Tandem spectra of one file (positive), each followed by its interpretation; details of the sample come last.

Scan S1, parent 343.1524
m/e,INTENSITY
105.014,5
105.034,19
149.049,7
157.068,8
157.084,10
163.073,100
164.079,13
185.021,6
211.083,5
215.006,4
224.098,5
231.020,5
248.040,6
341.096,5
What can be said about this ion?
The ion is C20H23O5+. Some main peaks are unassigned, so the spectrum may be mixed. Retention 0.8 min.

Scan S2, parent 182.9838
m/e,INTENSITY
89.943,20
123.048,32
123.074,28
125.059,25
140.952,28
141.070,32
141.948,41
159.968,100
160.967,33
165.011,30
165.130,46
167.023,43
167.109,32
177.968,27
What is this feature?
Reads as inorganic or metal-containing ion. A better scan would help confirm this. Retention 0.8 min.

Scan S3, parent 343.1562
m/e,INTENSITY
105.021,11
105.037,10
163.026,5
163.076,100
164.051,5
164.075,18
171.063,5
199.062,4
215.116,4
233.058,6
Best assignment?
[M+H]+ of C20H22O5; best candidate, uncertain: Di(propylene glycol) dibenzoate, CC(COCC(C)OC(=O)c1ccccc1)OC(=O)c1ccccc1. Retention 0.8 min.
Peak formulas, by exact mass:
199.062 C9H11O5+ loss of C11H12
163.076 C10H11O2+ loss of C10H12O3
Candidates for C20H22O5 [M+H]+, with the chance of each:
Di(propylene glycol) dibenzoate, CC(COCC(C)OC(=O)c1ccccc1)OC(=O)c1ccccc1, p=54%
other, p=46%

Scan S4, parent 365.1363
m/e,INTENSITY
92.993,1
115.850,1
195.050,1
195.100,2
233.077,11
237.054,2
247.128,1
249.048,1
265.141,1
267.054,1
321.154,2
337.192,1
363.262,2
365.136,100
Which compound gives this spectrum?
[M+Na]+ of C20H22O5; probably Di(propylene glycol) dibenzoate, CC(COCC(C)OC(=O)c1ccccc1)OC(=O)c1ccccc1 or a near isomer. This ion alone may not settle the call. Retention 0.8 min.
Peak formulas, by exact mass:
365.136 precursor
233.077 C11H14NaO4+ loss of C9H8O
92.993 C3H2NaO2+

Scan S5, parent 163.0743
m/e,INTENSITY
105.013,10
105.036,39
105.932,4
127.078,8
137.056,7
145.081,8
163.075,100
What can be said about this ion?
The ion is C10H11O2+. A better scan would help confirm this. Retention 0.8 min.

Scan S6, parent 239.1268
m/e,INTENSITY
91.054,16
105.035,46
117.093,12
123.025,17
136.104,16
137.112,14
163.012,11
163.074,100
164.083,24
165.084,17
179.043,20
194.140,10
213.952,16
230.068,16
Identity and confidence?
C13H19O4+; most likely C13H18O4 as [M+H]+. No structure assigned. Class: Benzene and substituted derivatives. A better scan would help confirm this. Retention 0.9 min.
Peak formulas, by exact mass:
163.074 C10H11O2+ loss of C3H8O2
105.035 C7H5O+ loss of C6H14O3
91.054 C7H7+ loss of C6H12O4
Candidates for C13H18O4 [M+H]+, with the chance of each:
1-(2-hydroxypropoxy)propan-2-yl benzoate, CC(O)COCC(C)OC(=O)c1ccccc1, p=30%
3-(3-hydroxypropoxy)propyl benzoate, O=C(OCCCOCCCO)c1ccccc1, p=11%
2-(2-hydroxypropoxy)propyl benzoate, CC(O)COC(C)COC(=O)c1ccccc1, p=5%
1-(1-hydroxypropan-2-yloxy)propan-2-yl benzoate, CC(CO)OCC(C)OC(=O)c1ccccc1, p=5%
2-(1-hydroxypropan-2-yloxy)propyl benzoate, CC(CO)OC(C)COC(=O)c1ccccc1, p=3%
other, p=46%

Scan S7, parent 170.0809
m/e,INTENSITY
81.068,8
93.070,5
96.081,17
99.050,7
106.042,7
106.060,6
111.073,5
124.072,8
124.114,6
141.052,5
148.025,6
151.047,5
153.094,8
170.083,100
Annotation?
Best ion formula, uncertain: C8H12NO3+. Retention 0.9 min.

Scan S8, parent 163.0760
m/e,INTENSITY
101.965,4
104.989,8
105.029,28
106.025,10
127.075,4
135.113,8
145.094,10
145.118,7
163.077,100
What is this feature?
Best ion formula, uncertain: C10H11O2+. A better scan would help confirm this. Retention 0.9 min.

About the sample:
Species: Homo sapiens
Instrument: maXis
Clinical group: deceased
Treatment: decomposition of donor body outdoors
Method: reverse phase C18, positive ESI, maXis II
Extract: 80% methanol
Material: skin swab
Project: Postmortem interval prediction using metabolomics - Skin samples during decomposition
